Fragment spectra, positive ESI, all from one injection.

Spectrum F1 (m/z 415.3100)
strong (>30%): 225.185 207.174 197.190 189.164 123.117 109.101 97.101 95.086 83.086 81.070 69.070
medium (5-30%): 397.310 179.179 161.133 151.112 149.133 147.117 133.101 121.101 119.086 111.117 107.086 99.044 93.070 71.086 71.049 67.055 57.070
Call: Small ions: 161.133 C12H17+, 149.133 C11H17+, 147.117 C11H15+, 133.101 C10H13+, 123.117 C9H15+, 121.101 C9H13+, 119.086 C9H11+, 111.117 C8H15+, 109.101 C8H13+, 107.086 C8H11+, 97.101 C7H13+, 95.086 C7H11+, 93.070 C7H9+, 83.086 C6H11+, 81.070 C6H9+, 71.086 C5H11+, 69.070 C5H9+, 67.055 C5H7+, 57.070 C4H9+. Formula: undetermined. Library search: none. Retention 5.4 min.

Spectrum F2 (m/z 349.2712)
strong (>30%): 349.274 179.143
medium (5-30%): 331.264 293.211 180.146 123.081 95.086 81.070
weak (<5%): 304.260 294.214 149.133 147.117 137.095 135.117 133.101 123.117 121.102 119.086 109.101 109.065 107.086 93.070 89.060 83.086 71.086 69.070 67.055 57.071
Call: Ion formula probably C22H37O3+. Estimated probability 0.77. Retention 5.4 min.
Assigned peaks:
57.071 C4H9+
69.070 C5H9+
71.086 C5H11+
81.070 C6H9+
83.086 C6H11+
93.070 C7H9+
95.086 C7H11+
107.086 C8H11+
109.065 C7H9O+
109.101 C8H13+
119.086 C9H11+
121.102 C9H13+
123.081 C8H11O+
123.117 C9H15+
133.101 C10H13+
147.117 C11H15+
149.133 C11H17+
179.143 C12H19O+
293.211 C18H29O3+ (loss of C4H8)
331.264 C22H35O2+ (loss of H2O)
349.274 C22H37O3+ (precursor)
Candidates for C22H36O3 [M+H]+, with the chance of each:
CCCC=Cc1oc(CCCCCCCCCCC(=O)O)c(C)c1C: 9%
12,15-Epoxy-13,14-dimethyleicosa-10,12,14-trienoic acid, CCCCCc1oc(C=CCCCCCCCCC(=O)O)c(C)c1C: 7%
something else: 84%

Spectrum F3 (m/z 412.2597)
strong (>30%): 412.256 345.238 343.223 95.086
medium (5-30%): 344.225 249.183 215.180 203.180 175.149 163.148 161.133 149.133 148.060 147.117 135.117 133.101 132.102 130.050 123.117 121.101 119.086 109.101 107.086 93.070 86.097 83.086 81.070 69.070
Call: Small ions: 163.148 C12H19+, 161.133 C12H17+, 149.133 C11H17+, 147.117 C11H15+, 135.117 C10H15+, 133.101 C10H13+, 130.050 C5H8NO3+, 123.117 C9H15+, 121.101 C9H13+, 119.086 C9H11+, 109.101 C8H13+, 107.086 C8H11+, 95.086 C7H11+, 93.070 C7H9+, 86.097 C5H12N+, 83.086 C6H11+, 81.070 C6H9+, 69.070 C5H9+. Often a marker: 86.097 (leucine or isoleucine immonium); isomers are possible. Formula: undetermined. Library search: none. Retention 5.4 min.

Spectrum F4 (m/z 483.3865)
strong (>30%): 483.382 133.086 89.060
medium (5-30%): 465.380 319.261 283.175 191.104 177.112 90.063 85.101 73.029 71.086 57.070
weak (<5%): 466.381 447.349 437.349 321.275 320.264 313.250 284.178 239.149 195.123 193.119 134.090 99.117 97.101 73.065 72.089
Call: Small ions: 89.060 C4H9O2+, 85.101 C6H13+, 73.029 C3H5O2+, 71.086 C5H11+, 57.070 C4H9+. Often a marker: 89.060 (polyethylene glycol unit); isomers are possible. Formula: undetermined. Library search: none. Retention 5.5 min.

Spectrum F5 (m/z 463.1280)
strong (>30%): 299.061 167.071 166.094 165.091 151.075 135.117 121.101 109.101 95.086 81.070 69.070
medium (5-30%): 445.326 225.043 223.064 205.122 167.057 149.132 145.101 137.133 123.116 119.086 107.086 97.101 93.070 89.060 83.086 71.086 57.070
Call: Ion formula probably C23H22F3N2O3S+. This scan alone may not settle the call. Estimated probability 0.89. Retention 5.6 min.
Assigned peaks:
57.070 C4H9+
69.070 C5H9+
71.086 C5H11+
81.070 C6H9+
83.086 C6H11+
93.070 C7H9+
95.086 C7H11+
97.101 C7H13+
107.086 C8H11+
109.101 C8H13+
119.086 C9H11+
121.101 C9H13+
123.116 C9H15+
135.117 C10H15+
137.133 C10H17+
145.101 C11H13+
149.132 C11H17+
151.075 C9H11O2+
165.091 C10H13O2+

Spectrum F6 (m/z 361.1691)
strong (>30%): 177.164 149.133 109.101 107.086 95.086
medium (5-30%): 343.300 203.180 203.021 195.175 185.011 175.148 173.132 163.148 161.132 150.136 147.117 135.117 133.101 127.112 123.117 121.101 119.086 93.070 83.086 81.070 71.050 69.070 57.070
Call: Small ions: 173.132 C13H17+, 163.148 C12H19+, 161.132 C12H17+, 149.133 C11H17+, 147.117 C11H15+, 135.117 C10H15+, 133.101 C10H13+, 123.117 C9H15+, 121.101 C9H13+, 119.086 C9H11+, 109.101 C8H13+, 107.086 C8H11+, 95.086 C7H11+, 93.070 C7H9+, 83.086 C6H11+, 81.070 C6H9+, 71.050 C4H7O+, 69.070 C5H9+, 57.070 C4H9+. Formula candidates: C17H29O6S+ (score 0.16, explains 89%). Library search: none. Retention 5.6 min.

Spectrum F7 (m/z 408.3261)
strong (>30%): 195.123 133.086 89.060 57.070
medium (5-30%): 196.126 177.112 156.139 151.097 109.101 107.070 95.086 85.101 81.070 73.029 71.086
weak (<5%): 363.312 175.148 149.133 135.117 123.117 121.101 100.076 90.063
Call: Small ions: 109.101 C8H13+, 107.070 C4H11O3+, 95.086 C7H11+, 89.060 C4H9O2+, 85.101 C6H13+, 81.070 C6H9+, 73.029 C3H5O2+, 71.086 C5H11+, 57.070 C4H9+. Often a marker: 89.060 (polyethylene glycol unit); isomers are possible. Formula: undetermined. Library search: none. Retention 5.7 min.

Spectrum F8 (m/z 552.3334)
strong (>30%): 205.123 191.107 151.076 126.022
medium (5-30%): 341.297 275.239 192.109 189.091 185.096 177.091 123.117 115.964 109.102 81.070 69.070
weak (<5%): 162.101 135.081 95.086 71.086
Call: Small ions: 123.117 C9H15+, 109.102 C8H13+, 81.070 C6H9+, 69.070 C5H9+. Formula: undetermined. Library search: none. Retention 6.0 min.

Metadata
Source: Mus musculus
MS platform: Q Exactive
Preparation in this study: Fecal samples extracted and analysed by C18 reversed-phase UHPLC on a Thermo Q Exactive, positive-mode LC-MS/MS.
Material: feces
Medium: high-fat diet
Time: day 4 of sleep disruption
Strain: C57BL/6N
Latitude and longitude as deposited: 42.06 N, 87.67 W
Treatment: sleep disruption
Method: C18 RP UHPLC, Q Exactive, positive mode
Study: ONR MouseStudy
MassIVE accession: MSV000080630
